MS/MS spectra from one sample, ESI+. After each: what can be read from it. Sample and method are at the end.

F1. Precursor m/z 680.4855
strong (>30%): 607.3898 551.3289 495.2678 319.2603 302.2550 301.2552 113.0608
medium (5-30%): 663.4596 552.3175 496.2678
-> [M+NH4]+ of C42H63O4P; a weak lead is Tris(2,4-di-tert-butylphenyl)phosphate, CC(C)(C)c1ccc(OP(=O)(Oc2ccc(C(C)(C)C)cc2C(C)(C)C)Oc2ccc(C(C)(C)C)cc2C(C)(C)C)c(C(C)(C)C)c1 or something close to it. It comes off at 15.7 min.

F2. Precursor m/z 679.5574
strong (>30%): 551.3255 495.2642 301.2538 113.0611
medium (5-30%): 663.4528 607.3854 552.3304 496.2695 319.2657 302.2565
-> Small ions: 113.0611 C6H9O2+. It comes off at 15.7 min.

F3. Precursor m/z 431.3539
strong (>30%): 167.0715 [C9H11O3+] 165.0926 [C10H13O2+]
medium (5-30%): 205.1272 203.1058 191.1073 [C12H15O2+] 177.0907 166.0943 165.0556 [C9H9O3+] 163.1142 151.0791
-> Tentative composition C28H47O3+. A better scan would help confirm this. It comes off at 15.7 min.

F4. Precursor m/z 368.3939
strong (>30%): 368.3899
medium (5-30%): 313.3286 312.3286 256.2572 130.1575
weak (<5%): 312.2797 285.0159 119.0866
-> Likely formula C24H49NO ([M+H]+, ion C24H50NO+). It comes off at 15.8 min.

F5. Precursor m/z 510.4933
strong (>30%): 264.2716 [C18H34N+] 236.2395 [C16H30N+] 208.2088
medium (5-30%): 282.2745 265.2623 256.2645 [C16H34NO+] 255.2554 254.2406 252.2627 237.2475
-> Tentatively the lipid Cer 32:1;O2 (C32H63NO3, [M+H]+). A better scan would help confirm this. It comes off at 15.9 min.

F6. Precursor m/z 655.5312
strong (>30%): 395.2911 308.2603 [C19H34NO2+] 280.2635 251.2407 233.2286 [C17H29+] 145.0611 [C5H9N2O3+]
medium (5-30%): 413.3016 [C22H41N2O5+] 326.2777 298.2715 109.1004
-> [M+H]+ of C37H70N2O7; a weak lead is CC(C)CCCCCCCCCCCC(=O)OC(CCCCCCCCCCCC(C)C)CC(=O)NCC(=O)NC(CO)C(=O)O or something close to it. It comes off at 16.0 min.
Candidates for C37H70N2O7 [M+H]+, with the chance of each: CC(C)CCCCCCCCCCCC(=O)OC(CCCCCCCCCCCC(C)C)CC(=O)NCC(=O)NC(CO)C(=O)O: 37% | NAGlySer 15:0/17:0, CCCCCCCCCCCCCCC(=O)OC(CCCCCCCC)CCCCCCCC(=O)NCC(=O)NC(CO)C(=O)O: 5% | something else: 58%

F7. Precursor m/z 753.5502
strong (>30%): 335.2588 [C21H35O3+] 313.2753 [C19H37O3+] 261.2227 [C18H29O+]
medium (5-30%): 573.4758 336.2670 [C21H36O3+•] 314.2818 149.1339 [C11H17+] 145.1047 123.1203 121.1024 [C9H13+]
-> Probably PA 40:4, C43H77O8P, as [M+H]+. It comes off at 16.0 min.

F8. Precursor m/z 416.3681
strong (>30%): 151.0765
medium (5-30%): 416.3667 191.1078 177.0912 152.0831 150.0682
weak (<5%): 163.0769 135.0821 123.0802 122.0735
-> Tentative formulas, best first: C24H51NO2P+ (score 0.11, explains 78%). It comes off at 16.0 min.

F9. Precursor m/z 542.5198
strong (>30%): 524.5054 [C33H66NO3+] 270.2798 [C17H36NO+] 252.2688
medium (5-30%): 525.5068 284.2984 [C18H38NO+] 272.2585 271.2823 253.2720 240.2667 109.1018 [C8H13+]
-> Probably Cer 33:0;O3, C33H67NO4, as [M+H]+. A better scan would help confirm this. It comes off at 16.1 min.

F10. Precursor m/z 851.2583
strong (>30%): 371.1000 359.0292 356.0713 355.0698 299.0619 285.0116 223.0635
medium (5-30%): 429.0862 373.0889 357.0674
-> Likely siloxane background ion. It comes off at 16.2 min.

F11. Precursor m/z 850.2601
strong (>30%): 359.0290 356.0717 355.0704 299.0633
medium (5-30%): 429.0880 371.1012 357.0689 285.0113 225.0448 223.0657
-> Likely siloxane background ion. It comes off at 16.2 min.

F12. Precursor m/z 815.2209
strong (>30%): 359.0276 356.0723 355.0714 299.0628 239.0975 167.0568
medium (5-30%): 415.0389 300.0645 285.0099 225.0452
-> Likely siloxane background ion. It comes off at 16.2 min.

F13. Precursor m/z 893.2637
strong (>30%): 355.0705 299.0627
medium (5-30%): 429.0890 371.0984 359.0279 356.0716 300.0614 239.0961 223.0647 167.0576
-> Likely siloxane background ion. It comes off at 16.2 min.

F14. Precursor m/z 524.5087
strong (>30%): 264.2703 [C18H34N+]
medium (5-30%): 283.2792 282.2844 265.2731 252.2700 [C17H34N+]
weak (<5%): 266.2833 253.2781 243.2526 193.0482 147.1176
-> Tentatively the lipid Cer 33:1;O2 (C33H65NO3, [M+H]+). It comes off at 16.3 min.

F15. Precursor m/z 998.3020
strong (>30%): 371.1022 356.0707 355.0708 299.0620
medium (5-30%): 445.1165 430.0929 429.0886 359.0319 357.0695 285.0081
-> Likely siloxane background ion. It comes off at 16.4 min.

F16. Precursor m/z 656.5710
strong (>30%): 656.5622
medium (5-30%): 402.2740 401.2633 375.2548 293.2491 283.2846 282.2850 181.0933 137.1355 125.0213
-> Tentative composition C42H74NO4+. A better scan would help confirm this. It comes off at 16.6 min.

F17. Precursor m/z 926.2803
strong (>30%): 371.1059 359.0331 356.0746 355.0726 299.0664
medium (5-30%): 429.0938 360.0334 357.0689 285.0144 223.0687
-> Likely siloxane background ion. It comes off at 17.0 min.

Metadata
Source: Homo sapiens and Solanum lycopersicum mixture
MS platform: maXis
Study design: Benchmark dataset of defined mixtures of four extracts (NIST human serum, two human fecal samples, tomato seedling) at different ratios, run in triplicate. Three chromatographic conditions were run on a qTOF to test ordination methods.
Serum percent: 40
Material: mixture of human serum (NIST SRM 1950), human fecal extracts and tomato seedling extract
Extract: 70/30 methanol/water, SPE Oasis HLB
Title: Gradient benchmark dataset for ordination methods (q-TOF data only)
